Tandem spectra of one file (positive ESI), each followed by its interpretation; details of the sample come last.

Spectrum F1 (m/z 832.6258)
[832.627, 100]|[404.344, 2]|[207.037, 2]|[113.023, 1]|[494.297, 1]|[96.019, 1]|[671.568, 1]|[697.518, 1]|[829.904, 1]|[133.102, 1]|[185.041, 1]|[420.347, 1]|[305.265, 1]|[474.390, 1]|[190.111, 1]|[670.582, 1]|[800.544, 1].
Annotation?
Low-mass fragments fit 133.102 C10H13+, 113.023 C5H5O3+. RT = 5.2 min

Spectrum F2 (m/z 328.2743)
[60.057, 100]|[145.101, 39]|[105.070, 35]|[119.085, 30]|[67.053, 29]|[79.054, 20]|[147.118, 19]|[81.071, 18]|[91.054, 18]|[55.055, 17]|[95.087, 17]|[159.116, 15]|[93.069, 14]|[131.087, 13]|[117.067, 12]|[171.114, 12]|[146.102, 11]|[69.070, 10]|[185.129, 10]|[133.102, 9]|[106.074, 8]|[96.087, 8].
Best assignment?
Best ion formula, uncertain: C21H34N3+. RT = 5.2 min.
Annotated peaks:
- 55.055 C4H7+
- 67.053 C5H7+
- 69.070 C5H9+
- 79.054 C6H7+
- 81.071 C6H9+
- 91.054 C7H7+
- 93.069 C7H9+
- 95.087 C7H11+
- 105.070 C8H9+
- 119.085 C9H11+
- 131.087 C10H11+ (C11H23N3 lost)
- 133.102 C10H13+ (C11H21N3 lost)
- 145.101 C11H13+ (C10H21N3 lost)
- 147.118 C11H15+ (C10H19N3 lost)
- 159.116 C12H15+ (C9H19N3 lost)

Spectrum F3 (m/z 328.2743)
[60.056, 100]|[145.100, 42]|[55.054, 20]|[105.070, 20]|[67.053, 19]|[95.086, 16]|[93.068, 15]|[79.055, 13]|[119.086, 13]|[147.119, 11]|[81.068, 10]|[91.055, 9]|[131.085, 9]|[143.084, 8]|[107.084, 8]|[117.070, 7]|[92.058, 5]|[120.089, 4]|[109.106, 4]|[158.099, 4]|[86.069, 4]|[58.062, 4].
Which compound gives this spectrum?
Best ion formula, uncertain: C21H34N3+. RT = 5.2 min.
Annotated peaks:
- 55.054 C4H7+
- 67.053 C5H7+
- 79.055 C6H7+
- 91.055 C7H7+
- 93.068 C7H9+
- 95.086 C7H11+
- 105.070 C8H9+
- 117.070 C9H9+
- 119.086 C9H11+
- 131.085 C10H11+ (C11H23N3 lost)
- 145.100 C11H13+ (C10H21N3 lost)

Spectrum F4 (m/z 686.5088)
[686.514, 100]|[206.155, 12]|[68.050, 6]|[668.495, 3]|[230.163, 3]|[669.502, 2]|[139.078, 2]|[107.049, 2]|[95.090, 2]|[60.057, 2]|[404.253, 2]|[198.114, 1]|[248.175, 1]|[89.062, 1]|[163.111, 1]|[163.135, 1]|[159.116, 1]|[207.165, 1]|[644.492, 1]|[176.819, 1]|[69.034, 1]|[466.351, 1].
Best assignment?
Low-mass fragments fit 68.050 C4H6N+. RT = 5.2 min

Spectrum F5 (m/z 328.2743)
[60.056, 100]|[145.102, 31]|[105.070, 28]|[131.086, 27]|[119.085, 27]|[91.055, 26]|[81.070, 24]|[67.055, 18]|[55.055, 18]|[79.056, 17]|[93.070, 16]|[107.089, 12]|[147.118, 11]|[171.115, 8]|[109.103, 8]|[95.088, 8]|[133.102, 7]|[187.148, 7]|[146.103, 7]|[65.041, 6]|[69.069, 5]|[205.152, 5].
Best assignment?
Best ion formula, uncertain: C21H34N3+. RT = 5.2 min.
Annotated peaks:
- 55.055 C4H7+
- 67.055 C5H7+
- 69.069 C5H9+
- 81.070 C6H9+
- 91.055 C7H7+
- 93.070 C7H9+
- 105.070 C8H9+
- 119.085 C9H11+
- 131.086 C10H11+ (C11H23N3 lost)
- 133.102 C10H13+ (C11H21N3 lost)
- 145.102 C11H13+ (C10H21N3 lost)
- 147.118 C11H15+ (C10H19N3 lost)
- 187.148 C14H19+ (C7H15N3 lost)

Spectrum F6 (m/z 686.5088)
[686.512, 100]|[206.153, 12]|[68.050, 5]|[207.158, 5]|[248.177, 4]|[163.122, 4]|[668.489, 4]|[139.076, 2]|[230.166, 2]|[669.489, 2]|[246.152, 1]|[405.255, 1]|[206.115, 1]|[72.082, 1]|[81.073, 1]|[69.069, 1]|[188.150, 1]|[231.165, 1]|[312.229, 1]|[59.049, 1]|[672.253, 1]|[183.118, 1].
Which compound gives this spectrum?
Low-mass fragments fit 72.082 C4H10N+, 69.069 C5H9+, 68.050 C4H6N+, 59.049 C3H7O+. RT = 5.2 min

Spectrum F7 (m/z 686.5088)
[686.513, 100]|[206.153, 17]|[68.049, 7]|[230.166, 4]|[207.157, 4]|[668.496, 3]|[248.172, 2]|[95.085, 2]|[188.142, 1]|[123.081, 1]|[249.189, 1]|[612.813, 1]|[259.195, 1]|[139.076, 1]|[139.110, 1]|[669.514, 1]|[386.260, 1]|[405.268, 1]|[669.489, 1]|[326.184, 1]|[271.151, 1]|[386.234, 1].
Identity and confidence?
Neutral losses: H2O to 668.496. Low-mass fragments fit 95.085 C7H11+, 68.049 C4H6N+. RT = 5.2 min

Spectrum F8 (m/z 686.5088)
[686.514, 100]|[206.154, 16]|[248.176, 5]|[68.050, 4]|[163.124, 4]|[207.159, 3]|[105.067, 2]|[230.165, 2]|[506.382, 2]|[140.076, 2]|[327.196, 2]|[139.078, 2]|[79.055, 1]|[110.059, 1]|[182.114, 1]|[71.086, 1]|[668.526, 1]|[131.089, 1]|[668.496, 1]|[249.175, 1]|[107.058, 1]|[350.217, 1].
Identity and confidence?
Low-mass fragments fit 79.055 C6H7+, 71.086 C5H11+, 68.050 C4H6N+. RT = 5.2 min

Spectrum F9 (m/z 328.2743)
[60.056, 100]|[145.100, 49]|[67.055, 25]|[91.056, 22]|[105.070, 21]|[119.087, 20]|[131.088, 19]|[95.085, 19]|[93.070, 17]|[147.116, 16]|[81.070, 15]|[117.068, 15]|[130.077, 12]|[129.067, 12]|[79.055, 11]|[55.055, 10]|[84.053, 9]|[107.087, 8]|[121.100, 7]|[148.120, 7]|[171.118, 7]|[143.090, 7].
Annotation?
Best ion formula, uncertain: C21H34N3+. RT = 5.2 min.
Annotated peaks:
- 55.055 C4H7+
- 67.055 C5H7+
- 79.055 C6H7+
- 81.070 C6H9+
- 91.056 C7H7+
- 93.070 C7H9+
- 95.085 C7H11+
- 105.070 C8H9+
- 107.087 C8H11+
- 119.087 C9H11+
- 121.100 C9H13+
- 145.100 C11H13+ (C10H21N3 lost)
- 147.116 C11H15+ (C10H19N3 lost)
- 171.118 C13H15+ (C8H19N3 lost)

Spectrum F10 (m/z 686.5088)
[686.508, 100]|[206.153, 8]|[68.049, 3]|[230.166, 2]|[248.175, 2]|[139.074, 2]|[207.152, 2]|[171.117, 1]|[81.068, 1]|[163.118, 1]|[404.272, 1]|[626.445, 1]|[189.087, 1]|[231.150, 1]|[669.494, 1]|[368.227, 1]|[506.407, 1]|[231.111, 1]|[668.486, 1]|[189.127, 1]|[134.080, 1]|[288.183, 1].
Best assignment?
Low-mass fragments fit 171.117 C13H15+, 134.080 C5H12NO3+. RT = 5.3 min

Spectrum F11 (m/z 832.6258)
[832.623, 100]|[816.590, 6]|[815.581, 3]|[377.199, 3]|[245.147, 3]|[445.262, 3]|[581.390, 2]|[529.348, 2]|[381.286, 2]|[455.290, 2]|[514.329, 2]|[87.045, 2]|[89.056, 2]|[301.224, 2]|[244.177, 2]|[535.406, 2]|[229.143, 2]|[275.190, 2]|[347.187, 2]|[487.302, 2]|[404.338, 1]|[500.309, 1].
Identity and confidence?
Low-mass fragments fit 87.045 C4H7O2+. RT = 5.3 min

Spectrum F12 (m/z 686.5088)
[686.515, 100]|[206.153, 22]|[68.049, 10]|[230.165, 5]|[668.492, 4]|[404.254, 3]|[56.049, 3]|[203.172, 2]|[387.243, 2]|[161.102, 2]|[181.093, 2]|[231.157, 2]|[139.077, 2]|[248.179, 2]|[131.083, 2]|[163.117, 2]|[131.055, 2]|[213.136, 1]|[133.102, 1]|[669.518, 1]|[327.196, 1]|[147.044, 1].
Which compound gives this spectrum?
Low-mass fragments fit 133.102 C10H13+, 56.049 C3H6N+. RT = 5.3 min

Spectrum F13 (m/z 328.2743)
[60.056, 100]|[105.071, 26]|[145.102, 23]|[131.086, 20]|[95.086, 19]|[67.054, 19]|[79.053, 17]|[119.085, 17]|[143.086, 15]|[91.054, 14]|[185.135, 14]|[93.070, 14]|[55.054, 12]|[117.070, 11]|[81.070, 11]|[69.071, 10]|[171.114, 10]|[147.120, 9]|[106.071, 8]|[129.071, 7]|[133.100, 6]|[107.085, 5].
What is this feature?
Best ion formula, uncertain: C21H34N3+. RT = 5.3 min.
Annotated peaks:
- 55.054 C4H7+
- 67.054 C5H7+
- 79.053 C6H7+
- 81.070 C6H9+
- 91.054 C7H7+
- 93.070 C7H9+
- 95.086 C7H11+
- 105.071 C8H9+
- 107.085 C8H11+
- 117.070 C9H9+
- 119.085 C9H11+
- 131.086 C10H11+ (C11H23N3 lost)
- 133.100 C10H13+ (C11H21N3 lost)
- 143.086 C11H11+ (C10H23N3 lost)
- 145.102 C11H13+ (C10H21N3 lost)

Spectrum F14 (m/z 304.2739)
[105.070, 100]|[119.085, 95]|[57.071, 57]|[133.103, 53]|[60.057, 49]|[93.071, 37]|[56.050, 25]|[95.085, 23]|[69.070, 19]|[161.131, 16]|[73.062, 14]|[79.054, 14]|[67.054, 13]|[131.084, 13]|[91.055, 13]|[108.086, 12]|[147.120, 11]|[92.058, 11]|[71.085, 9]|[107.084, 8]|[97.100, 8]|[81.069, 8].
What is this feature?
C19H34N3+; most likely C19H33N3 as [M+H]+. No structure assigned. RT = 5.3 min.
Annotated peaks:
- 56.050 C3H6N+
- 57.071 C4H9+
- 67.054 C5H7+
- 69.070 C5H9+
- 71.085 C5H11+
- 79.054 C6H7+
- 81.069 C6H9+
- 91.055 C7H7+
- 93.071 C7H9+
- 95.085 C7H11+
- 97.100 C7H13+
- 105.070 C8H9+ (C11H25N3 lost)
- 107.084 C8H11+ (C11H23N3 lost)
- 119.085 C9H11+ (C10H23N3 lost)
- 131.084 C10H11+ (C9H23N3 lost)
- 161.131 C12H17+ (C7H17N3 lost)

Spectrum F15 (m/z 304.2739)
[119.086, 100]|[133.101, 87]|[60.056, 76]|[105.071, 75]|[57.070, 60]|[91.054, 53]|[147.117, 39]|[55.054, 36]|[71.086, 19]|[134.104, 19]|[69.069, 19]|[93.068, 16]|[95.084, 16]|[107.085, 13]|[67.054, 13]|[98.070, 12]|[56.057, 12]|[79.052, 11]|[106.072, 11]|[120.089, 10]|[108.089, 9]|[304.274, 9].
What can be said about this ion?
C19H34N3+; most likely C19H33N3 as [M+H]+. No structure assigned. RT = 5.3 min.
Annotated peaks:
- 55.054 C4H7+
- 57.070 C4H9+
- 67.054 C5H7+
- 69.069 C5H9+
- 71.086 C5H11+
- 91.054 C7H7+
- 93.068 C7H9+
- 95.084 C7H11+
- 98.070 C4H8N3+
- 105.071 C8H9+ (C11H25N3 lost)
- 107.085 C8H11+ (C11H23N3 lost)
- 119.086 C9H11+ (C10H23N3 lost)
- 133.101 C10H13+ (C9H21N3 lost)
- 147.117 C11H15+ (C8H19N3 lost)
- 304.274 precursor

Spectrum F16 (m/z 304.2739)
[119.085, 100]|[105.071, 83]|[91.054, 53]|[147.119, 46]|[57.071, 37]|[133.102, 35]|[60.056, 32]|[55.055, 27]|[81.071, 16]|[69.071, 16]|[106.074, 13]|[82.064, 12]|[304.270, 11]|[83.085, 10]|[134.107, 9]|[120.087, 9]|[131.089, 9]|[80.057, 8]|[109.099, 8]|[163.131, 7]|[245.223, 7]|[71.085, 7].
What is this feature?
C19H34N3+; most likely C19H33N3 as [M+H]+. No structure assigned. RT = 5.3 min.
Annotated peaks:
- 55.055 C4H7+
- 69.071 C5H9+
- 71.085 C5H11+
- 82.064 C5H8N+
- 83.085 C6H11+
- 91.054 C7H7+
- 105.071 C8H9+ (C11H25N3 lost)
- 119.085 C9H11+ (C10H23N3 lost)
- 133.102 C10H13+ (C9H21N3 lost)

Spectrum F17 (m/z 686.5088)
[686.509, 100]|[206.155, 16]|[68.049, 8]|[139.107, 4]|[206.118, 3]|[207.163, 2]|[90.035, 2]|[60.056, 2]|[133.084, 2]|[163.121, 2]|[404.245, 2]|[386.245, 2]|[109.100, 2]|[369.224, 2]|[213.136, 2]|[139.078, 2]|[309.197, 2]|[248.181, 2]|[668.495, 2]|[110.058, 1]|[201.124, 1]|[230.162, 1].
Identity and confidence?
Neutral losses: H2O to 668.495. Low-mass fragments fit 68.049 C4H6N+. RT = 5.3 min

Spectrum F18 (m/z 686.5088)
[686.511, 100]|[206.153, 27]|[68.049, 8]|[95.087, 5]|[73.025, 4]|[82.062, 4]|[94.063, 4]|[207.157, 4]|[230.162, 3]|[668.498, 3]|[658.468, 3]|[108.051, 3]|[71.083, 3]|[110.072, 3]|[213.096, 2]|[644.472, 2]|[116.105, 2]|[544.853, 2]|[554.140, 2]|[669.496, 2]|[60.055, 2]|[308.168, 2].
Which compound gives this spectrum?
Neutral losses: H2O to 668.498. Low-mass fragments fit 95.087 C7H11+. RT = 5.3 min

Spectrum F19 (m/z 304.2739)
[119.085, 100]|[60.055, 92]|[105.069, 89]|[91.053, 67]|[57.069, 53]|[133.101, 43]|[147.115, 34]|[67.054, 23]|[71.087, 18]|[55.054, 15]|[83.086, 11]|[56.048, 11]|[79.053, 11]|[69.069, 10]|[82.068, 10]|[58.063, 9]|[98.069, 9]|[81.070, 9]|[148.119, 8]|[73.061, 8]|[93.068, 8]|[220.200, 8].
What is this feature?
C19H34N3+; most likely C19H33N3 as [M+H]+. No structure assigned. RT = 5.3 min.
Annotated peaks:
- 55.054 C4H7+
- 56.048 C3H6N+
- 57.069 C4H9+
- 67.054 C5H7+
- 69.069 C5H9+
- 71.087 C5H11+
- 79.053 C6H7+
- 81.070 C6H9+
- 83.086 C6H11+
- 91.053 C7H7+
- 105.069 C8H9+ (C11H25N3 lost)
- 119.085 C9H11+ (C10H23N3 lost)
- 133.101 C10H13+ (C9H21N3 lost)
- 147.115 C11H15+ (C8H19N3 lost)

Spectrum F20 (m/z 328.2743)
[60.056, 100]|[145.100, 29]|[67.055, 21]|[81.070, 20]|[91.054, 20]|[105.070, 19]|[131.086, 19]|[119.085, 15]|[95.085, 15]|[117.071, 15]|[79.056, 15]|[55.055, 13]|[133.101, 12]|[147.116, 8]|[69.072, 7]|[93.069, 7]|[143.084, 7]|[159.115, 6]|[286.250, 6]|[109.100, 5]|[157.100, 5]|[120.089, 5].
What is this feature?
Best ion formula, uncertain: C21H34N3+. RT = 5.3 min.
Annotated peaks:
- 55.055 C4H7+
- 67.055 C5H7+
- 81.070 C6H9+
- 91.054 C7H7+
- 93.069 C7H9+
- 95.085 C7H11+
- 105.070 C8H9+
- 109.100 C8H13+
- 117.071 C9H9+
- 119.085 C9H11+
- 131.086 C10H11+ (C11H23N3 lost)
- 133.101 C10H13+ (C11H21N3 lost)
- 143.084 C11H11+ (C10H23N3 lost)
- 145.100 C11H13+ (C10H21N3 lost)
- 147.116 C11H15+ (C10H19N3 lost)
- 157.100 C12H13+ (C9H21N3 lost)

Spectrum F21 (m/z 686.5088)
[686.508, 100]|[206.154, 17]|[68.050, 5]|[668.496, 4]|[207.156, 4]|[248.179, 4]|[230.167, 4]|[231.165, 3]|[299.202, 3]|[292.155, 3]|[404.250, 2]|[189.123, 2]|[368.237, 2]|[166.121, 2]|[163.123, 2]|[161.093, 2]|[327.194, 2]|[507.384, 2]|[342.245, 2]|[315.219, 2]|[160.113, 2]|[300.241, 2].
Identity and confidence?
Candidate ion formulas, none certain: C40H68N3O6+ (score 0.46, explains 91%). Neutral losses: H2O to 668.496. Low-mass fragments fit 160.113 C11H14N+, 68.050 C4H6N+. RT = 5.3 min

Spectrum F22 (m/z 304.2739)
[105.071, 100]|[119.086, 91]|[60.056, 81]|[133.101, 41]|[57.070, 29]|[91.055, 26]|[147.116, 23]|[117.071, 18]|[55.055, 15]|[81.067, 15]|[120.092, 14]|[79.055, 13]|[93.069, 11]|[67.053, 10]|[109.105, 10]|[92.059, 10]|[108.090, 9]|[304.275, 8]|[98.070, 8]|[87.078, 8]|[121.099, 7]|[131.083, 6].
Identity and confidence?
C19H34N3+; most likely C19H33N3 as [M+H]+. No structure assigned. RT = 5.3 min.
Annotated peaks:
- 55.055 C4H7+
- 57.070 C4H9+
- 67.053 C5H7+
- 79.055 C6H7+
- 91.055 C7H7+
- 93.069 C7H9+
- 98.070 C4H8N3+
- 105.071 C8H9+ (C11H25N3 lost)
- 117.071 C9H9+ (C10H25N3 lost)
- 119.086 C9H11+ (C10H23N3 lost)
- 133.101 C10H13+ (C9H21N3 lost)
- 147.116 C11H15+ (C8H19N3 lost)
- 304.275 precursor

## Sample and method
Species named by the depositors: Marine sponges, algae and tunicates
Study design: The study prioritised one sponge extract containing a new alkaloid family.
Method: UPLC-QTOF MS/MS, Agilent 6545
Extract: n-BuOH partition of EtOH extract
Material: marine sponge n-BuOH extract
Project: Marine Specimens Lab
Repository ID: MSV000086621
